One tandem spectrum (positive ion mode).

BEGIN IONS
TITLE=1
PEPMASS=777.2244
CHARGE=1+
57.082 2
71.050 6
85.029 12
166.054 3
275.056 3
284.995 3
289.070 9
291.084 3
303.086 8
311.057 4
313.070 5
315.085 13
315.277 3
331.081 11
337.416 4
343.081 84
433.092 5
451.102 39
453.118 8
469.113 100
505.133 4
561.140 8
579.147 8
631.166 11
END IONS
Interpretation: Tentative composition C34H42NaO19+. Another ion of the same compound would help confirm this. It comes off at 272 s.
Peak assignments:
  71.050: C4H7O+
  85.029: C4H5O2+
  331.081: C17H15O7+
  433.092: C22H18NaO8+
  561.140: C21H30NaO16+
  579.147: C28H28NaO12+ (loss of C6H14O7)

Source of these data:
Sample origin: Calathea
Instrument: Orbitrap Fusion
Setting: botanical garden, adult live plants
Material: leaf
Dataset: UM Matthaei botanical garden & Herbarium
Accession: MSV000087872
